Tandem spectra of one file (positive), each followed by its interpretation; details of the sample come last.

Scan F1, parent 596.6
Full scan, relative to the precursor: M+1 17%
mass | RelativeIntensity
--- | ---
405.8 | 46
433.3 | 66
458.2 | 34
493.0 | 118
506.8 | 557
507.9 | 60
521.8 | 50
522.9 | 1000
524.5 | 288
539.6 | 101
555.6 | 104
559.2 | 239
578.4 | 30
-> Likely inorganic or metal-containing ion. (p = 0.65). RT 105.9 min. CE 35.

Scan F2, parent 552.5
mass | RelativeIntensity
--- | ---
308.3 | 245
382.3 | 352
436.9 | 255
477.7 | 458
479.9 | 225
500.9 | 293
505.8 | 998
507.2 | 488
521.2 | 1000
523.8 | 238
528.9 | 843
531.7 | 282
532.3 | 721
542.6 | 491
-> Likely inorganic or metal-containing ion. (p = 0.65) The spectrum may be mixed. RT 105.7 min. CE 35.

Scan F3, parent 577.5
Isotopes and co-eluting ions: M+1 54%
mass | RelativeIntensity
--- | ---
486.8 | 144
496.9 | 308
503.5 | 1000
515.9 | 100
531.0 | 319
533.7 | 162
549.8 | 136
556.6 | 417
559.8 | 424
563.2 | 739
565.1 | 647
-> Likely inorganic or metal-containing ion. (p = 0.65). RT 105.9 min. CE 35.

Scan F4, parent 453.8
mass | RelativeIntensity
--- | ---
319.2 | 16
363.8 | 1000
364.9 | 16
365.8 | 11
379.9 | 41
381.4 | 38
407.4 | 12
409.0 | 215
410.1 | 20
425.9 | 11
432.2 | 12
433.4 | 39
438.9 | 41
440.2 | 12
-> Likely inorganic or metal-containing ion. (p = 0.65). RT 105.4 min. CE 35.

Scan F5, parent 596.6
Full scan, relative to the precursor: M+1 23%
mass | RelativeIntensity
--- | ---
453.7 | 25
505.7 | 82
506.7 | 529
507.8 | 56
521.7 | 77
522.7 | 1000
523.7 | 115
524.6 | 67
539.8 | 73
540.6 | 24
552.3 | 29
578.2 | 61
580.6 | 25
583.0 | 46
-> Likely inorganic or metal-containing ion. (p = 0.65). RT 105.5 min. CE 35.

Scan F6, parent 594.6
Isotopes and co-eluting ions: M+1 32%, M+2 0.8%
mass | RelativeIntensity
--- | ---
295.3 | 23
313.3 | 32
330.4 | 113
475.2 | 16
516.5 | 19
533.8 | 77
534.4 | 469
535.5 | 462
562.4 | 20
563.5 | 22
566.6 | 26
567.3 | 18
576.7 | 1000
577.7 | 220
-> Likely inorganic or metal-containing ion. A better scan would help confirm this. (p = 0.78). RT 104.9 min. CE 35.

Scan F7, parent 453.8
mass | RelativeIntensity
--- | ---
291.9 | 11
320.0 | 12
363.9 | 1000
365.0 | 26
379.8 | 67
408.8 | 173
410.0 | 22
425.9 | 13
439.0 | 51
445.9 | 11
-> Likely inorganic or metal-containing ion. (p = 0.65). RT 105.9 min. CE 35.

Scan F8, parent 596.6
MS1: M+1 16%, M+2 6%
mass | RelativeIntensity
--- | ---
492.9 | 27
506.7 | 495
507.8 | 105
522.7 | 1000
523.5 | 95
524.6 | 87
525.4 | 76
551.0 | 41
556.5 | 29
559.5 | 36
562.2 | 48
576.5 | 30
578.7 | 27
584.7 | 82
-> Likely inorganic or metal-containing ion. (p = 0.65). RT 105.9 min. CE 35.

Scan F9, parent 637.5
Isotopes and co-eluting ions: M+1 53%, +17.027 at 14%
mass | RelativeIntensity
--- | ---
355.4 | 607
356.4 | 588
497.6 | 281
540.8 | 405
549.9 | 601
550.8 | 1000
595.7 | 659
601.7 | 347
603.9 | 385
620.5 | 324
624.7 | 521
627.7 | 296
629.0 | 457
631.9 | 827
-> Likely inorganic or metal-containing ion. (p = 0.65). RT 105.4 min. CE 35.

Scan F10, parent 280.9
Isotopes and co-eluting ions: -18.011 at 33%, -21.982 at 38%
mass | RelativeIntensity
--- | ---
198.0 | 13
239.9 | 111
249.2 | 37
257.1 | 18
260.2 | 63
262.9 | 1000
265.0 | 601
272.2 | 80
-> Likely inorganic or metal-containing ion. A better scan would help confirm this. (p = 0.78). RT 105.5 min. CE 35.

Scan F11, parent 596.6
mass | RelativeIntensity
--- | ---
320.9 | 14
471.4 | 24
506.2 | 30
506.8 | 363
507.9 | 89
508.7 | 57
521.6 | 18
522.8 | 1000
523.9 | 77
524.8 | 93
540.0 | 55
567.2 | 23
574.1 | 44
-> Likely inorganic or metal-containing ion. (p = 0.65). RT 105.5 min. CE 35.

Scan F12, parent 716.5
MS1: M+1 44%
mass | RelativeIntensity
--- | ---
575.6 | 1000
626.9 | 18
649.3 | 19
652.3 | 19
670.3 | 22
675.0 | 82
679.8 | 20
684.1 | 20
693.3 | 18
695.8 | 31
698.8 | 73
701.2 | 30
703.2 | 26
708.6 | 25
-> C39H75NO8P+; most likely C39H74NO8P as [M+H]+. No structure assigned. A better scan would help confirm this. (p = 0.73). RT 105.1 min. CE 35.

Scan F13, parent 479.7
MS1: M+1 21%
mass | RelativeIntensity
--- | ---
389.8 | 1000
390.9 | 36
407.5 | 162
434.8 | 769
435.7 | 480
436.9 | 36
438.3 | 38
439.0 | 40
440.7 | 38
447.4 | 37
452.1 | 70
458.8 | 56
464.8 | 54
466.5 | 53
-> Likely inorganic or metal-containing ion. (p = 0.65). RT 105.8 min. CE 35.

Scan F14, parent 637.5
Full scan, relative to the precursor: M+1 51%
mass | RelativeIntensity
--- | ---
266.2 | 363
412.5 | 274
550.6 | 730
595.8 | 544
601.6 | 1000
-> Likely inorganic or metal-containing ion. (p = 0.65). RT 105.8 min. CE 35.

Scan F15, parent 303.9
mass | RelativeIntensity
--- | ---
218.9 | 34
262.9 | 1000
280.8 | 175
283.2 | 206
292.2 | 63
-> Likely inorganic or metal-containing ion. (p = 0.65). RT 105.2 min. CE 35.

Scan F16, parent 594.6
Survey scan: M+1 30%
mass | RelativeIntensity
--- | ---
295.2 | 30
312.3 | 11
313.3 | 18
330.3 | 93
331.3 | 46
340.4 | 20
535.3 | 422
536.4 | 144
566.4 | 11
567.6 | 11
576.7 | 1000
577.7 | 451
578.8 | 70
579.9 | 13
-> Likely inorganic or metal-containing ion. A better scan would help confirm this. (p = 0.78). RT 104.9 min. CE 35.

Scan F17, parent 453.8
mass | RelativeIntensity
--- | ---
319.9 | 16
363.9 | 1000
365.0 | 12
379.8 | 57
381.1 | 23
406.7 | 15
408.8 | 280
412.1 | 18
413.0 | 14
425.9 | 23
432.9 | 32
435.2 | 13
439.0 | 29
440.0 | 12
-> Likely inorganic or metal-containing ion. (p = 0.65). RT 105.4 min. CE 35.

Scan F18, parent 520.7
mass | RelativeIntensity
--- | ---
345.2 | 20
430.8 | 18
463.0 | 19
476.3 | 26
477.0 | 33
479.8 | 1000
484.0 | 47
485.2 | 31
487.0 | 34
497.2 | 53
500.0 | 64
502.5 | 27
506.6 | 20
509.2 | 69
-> Likely inorganic or metal-containing ion. (p = 0.65) The spectrum may be mixed. RT 105.3 min. CE 35.

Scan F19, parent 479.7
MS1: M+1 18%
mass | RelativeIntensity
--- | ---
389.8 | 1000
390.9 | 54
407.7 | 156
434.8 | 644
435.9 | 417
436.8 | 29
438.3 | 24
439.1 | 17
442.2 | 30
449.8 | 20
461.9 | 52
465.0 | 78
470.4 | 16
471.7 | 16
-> Likely inorganic or metal-containing ion. (p = 0.65). RT 105.4 min. CE 35.

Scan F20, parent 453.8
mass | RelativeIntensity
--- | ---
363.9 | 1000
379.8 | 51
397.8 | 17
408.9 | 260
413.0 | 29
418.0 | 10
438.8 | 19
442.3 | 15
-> Likely inorganic or metal-containing ion. A better scan would help confirm this. (p = 0.78). RT 105.8 min. CE 35.

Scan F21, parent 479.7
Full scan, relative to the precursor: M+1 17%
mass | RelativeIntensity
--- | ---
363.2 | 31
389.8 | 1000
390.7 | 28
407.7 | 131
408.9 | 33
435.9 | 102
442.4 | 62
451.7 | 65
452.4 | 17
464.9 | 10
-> Likely inorganic or metal-containing ion. (p = 0.65). RT 105.9 min. CE 35.

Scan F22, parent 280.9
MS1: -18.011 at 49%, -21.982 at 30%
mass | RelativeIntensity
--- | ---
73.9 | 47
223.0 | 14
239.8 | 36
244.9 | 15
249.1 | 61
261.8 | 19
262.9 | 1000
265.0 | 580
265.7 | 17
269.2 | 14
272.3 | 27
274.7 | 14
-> Likely inorganic or metal-containing ion. A better scan would help confirm this. (p = 0.78). RT 105.6 min. CE 35.

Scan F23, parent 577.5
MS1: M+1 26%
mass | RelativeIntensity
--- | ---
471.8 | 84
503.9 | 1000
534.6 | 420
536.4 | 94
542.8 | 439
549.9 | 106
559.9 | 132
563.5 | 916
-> Likely inorganic or metal-containing ion. (p = 0.65). RT 106.0 min. CE 35.

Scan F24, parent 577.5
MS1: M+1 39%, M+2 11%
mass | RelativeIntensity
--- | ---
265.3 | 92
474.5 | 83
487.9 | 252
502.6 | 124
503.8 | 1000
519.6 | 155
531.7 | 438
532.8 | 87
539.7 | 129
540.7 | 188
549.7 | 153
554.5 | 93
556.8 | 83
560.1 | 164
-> Likely inorganic or metal-containing ion. (p = 0.65). RT 105.6 min. CE 35.

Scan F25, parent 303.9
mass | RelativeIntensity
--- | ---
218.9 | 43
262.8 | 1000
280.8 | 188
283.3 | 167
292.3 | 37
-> Likely inorganic or metal-containing ion. (p = 0.65). RT 105.2 min. CE 35.

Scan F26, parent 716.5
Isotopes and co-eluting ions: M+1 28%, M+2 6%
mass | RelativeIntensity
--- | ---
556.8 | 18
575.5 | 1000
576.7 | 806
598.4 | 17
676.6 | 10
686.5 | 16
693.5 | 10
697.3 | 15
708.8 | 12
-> Ion formula probably C39H75NO8P+. A better scan would help confirm this. RT 105.1 min. CE 35.

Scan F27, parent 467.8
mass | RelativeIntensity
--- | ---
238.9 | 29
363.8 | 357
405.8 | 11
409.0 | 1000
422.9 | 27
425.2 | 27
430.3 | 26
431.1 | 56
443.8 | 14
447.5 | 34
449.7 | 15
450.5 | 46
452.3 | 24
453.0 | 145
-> Likely inorganic or metal-containing ion. (p = 0.65). RT 106.2 min. CE 35.

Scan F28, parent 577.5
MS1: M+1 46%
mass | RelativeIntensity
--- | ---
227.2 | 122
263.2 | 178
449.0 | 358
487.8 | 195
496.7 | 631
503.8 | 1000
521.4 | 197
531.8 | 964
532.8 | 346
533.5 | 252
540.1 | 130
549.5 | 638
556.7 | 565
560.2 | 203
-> Likely inorganic or metal-containing ion. (p = 0.65). RT 105.5 min. CE 35.

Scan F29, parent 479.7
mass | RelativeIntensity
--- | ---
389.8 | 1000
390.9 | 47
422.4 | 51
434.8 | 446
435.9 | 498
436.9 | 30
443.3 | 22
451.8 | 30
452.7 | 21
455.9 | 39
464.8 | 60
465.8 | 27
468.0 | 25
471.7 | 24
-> Likely inorganic or metal-containing ion. (p = 0.65) The spectrum may be mixed. RT 105.5 min. CE 35.

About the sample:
Listed for the study as a whole: food metagenome, blank sample
Mass spectrometer: LTQ-FT (Thermo Fisher Scientific)
Run details: organism: food metagenome; food: Cheeses (processed)
Data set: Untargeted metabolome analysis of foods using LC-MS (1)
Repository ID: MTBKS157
